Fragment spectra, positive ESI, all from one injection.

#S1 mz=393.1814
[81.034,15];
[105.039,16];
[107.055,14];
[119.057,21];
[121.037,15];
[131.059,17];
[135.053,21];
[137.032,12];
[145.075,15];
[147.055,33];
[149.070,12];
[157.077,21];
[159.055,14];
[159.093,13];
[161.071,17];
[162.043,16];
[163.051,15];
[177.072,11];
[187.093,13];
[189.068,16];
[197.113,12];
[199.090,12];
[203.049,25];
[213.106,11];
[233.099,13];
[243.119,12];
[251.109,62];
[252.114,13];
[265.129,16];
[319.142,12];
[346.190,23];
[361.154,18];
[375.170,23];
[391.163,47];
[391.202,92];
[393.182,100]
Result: Precursor loses H2O to 375.170, CH4O to 361.154. Formula: undetermined. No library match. Elutes at 35 s.

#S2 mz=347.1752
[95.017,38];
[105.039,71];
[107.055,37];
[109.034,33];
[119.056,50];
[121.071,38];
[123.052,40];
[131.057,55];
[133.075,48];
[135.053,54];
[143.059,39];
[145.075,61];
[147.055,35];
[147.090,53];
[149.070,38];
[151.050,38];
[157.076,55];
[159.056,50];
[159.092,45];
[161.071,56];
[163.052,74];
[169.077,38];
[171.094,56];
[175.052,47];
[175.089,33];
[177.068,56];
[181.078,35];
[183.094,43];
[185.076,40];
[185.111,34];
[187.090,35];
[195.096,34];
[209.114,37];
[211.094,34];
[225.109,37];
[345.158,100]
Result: Small ions: 169.077 C11H9N2+. Formula: undetermined. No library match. Elutes at 117 s.

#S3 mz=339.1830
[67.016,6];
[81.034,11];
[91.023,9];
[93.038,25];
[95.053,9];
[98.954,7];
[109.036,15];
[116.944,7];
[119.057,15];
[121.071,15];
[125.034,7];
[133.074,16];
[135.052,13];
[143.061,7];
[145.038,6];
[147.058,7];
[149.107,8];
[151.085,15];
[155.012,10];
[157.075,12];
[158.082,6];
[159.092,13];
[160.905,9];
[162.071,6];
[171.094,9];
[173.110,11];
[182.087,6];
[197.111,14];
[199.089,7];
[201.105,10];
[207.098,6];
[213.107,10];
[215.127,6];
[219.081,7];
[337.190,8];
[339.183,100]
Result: Small ions: 149.107 C9H13N2+, 143.061 C9H7N2+, 125.034 C5H5N2O2+, 81.034 C5H5O+. Formula: undetermined. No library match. Elutes at 130 s.

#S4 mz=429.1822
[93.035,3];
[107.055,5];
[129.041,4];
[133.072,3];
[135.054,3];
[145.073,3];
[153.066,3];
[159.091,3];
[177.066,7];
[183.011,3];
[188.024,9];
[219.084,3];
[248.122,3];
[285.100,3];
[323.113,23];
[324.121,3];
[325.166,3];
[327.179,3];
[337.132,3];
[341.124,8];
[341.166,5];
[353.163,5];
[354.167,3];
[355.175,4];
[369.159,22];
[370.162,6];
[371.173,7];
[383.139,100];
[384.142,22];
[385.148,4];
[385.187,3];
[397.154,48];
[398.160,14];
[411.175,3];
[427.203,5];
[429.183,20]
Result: Precursor loses CH4O to 397.154, C2H6O to 383.139. Formula: undetermined. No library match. Elutes at 218 s.

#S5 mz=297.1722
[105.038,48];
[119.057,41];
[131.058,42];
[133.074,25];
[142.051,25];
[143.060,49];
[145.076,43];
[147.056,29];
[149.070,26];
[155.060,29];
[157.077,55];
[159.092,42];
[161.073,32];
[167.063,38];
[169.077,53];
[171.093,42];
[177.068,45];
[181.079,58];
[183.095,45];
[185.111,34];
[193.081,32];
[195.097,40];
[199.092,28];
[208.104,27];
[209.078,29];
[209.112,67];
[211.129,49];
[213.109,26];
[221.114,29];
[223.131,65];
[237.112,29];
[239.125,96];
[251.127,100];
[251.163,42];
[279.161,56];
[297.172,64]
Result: Precursor loses H2O to 279.161. Small ions: 145.076 C9H9N2+, 143.060 C9H7N2+. Formula: undetermined. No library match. Elutes at 225 s.

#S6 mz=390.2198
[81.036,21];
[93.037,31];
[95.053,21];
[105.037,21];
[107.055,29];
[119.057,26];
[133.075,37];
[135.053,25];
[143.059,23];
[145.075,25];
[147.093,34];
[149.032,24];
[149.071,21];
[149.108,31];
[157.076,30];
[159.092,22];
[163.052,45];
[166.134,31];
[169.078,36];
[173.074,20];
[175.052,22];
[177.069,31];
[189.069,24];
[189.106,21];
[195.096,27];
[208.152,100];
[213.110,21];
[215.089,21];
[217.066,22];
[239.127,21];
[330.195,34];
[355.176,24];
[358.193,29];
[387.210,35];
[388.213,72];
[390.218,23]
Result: Precursor loses CH4O to 358.193. Small ions: 149.108 C9H13N2+. Formula: undetermined. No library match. Elutes at 236 s.

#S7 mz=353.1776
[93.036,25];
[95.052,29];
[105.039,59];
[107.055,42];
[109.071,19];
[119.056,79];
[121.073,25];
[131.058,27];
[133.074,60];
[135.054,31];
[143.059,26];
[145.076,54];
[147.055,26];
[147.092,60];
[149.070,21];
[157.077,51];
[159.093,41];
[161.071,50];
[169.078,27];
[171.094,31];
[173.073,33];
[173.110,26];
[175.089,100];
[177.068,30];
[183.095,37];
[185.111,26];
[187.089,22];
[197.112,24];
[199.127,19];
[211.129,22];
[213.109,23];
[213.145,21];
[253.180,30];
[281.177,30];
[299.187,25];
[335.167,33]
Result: Precursor loses H2O to 335.167. Small ions: 145.076 C9H9N2+. Formula: undetermined. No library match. Elutes at 305 s.

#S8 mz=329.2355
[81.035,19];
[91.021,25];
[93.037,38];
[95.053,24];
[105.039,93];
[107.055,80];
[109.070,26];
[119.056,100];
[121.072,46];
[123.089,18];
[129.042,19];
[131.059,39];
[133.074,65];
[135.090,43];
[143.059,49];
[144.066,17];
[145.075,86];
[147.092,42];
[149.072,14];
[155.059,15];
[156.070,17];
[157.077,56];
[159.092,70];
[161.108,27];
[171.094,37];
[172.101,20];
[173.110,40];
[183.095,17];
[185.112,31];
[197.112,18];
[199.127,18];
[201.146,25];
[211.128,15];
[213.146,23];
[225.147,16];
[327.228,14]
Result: Small ions: 161.108 C10H13N2+. Formula: undetermined. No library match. Elutes at 353 s.

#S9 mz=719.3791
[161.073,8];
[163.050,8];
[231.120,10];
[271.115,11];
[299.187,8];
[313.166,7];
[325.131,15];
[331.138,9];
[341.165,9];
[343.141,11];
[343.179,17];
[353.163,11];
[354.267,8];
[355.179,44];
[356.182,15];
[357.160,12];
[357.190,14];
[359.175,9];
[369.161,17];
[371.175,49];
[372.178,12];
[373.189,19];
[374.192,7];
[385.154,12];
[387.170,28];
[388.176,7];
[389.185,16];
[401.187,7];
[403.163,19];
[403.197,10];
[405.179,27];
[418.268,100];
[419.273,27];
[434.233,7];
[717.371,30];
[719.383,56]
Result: Ranked ion formulas (unconfirmed): C34H59N2O12S+ 0.15. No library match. Elutes at 363 s.

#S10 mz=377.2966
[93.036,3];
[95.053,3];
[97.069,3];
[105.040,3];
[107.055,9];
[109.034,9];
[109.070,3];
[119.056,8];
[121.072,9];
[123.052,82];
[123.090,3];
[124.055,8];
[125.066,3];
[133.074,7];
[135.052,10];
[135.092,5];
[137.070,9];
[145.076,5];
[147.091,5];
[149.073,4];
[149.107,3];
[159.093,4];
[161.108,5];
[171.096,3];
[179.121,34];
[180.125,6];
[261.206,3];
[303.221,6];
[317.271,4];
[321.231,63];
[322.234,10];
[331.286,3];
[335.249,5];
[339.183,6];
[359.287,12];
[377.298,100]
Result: Small ions: 145.076 C9H9N2+. Formula: undetermined. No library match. Elutes at 419 s.

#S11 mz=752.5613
[81.035,4];
[93.036,5];
[104.075,7];
[119.056,8];
[121.071,5];
[129.028,5];
[131.059,4];
[132.075,4];
[133.073,6];
[135.088,9];
[171.094,5];
[184.051,33];
[185.053,5];
[187.129,4];
[203.159,12];
[269.211,6] <C16H29O3+>;
[294.301,6];
[295.307,4];
[307.290,10];
[308.290,8];
[330.269,5];
[361.264,100];
[362.266,32];
[371.179,4];
[392.284,22];
[393.288,10];
[567.497,5];
[611.542,10] <C41H71O3+>;
[612.540,4];
[613.546,4];
[654.457,7];
[694.489,4];
[749.463,8];
[749.513,4];
[750.597,6];
[752.562,7] <C43H79NO7P+ precursor>
Result: Tentatively the lipid PE O-38:5 (C43H78NO7P, [M+H]+). A better scan would help confirm this. (p = 0.55). Elutes at 490 s.

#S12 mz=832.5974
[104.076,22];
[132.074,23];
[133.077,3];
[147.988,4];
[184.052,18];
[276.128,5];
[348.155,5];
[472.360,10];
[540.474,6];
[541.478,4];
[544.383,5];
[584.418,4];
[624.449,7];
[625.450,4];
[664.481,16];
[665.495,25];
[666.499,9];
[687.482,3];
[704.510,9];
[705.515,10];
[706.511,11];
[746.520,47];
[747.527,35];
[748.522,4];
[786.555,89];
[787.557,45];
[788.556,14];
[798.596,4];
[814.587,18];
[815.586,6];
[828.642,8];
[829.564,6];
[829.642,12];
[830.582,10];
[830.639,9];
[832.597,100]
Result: Precursor loses H2O to 814.587, C2H6O to 786.555. Formula: undetermined. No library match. Elutes at 542 s.

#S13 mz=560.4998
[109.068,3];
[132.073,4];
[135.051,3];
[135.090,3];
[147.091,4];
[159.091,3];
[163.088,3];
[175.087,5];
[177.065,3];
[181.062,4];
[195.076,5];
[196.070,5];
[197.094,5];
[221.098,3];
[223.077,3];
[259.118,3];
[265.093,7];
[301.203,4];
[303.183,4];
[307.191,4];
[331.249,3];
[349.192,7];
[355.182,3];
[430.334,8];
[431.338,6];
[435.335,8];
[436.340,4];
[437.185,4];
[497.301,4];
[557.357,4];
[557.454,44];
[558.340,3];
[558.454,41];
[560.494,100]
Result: Formula: undetermined. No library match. Elutes at 636 s.

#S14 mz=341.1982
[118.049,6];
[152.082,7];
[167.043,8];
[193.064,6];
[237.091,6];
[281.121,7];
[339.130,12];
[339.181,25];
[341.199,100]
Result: Small ions: 152.082 C7H10N3O+, 118.049 C4H8NO3+. Formula: undetermined. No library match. Elutes at 654 s.

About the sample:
Sample origin: Sarcophyton glaucum
Mass spectrometer: maXis
Preparation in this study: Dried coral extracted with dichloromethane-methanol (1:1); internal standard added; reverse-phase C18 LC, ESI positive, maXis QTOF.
Material: soft coral tissue, dried
Extract: dichloromethane-methanol (1:1)
Genotype: clade D
Method: C18 reverse phase, ESI positive, maXis
Latitude and longitude as deposited: 7.54 N, 134.47 E
Project: Sarcophyton coral samples from Palau
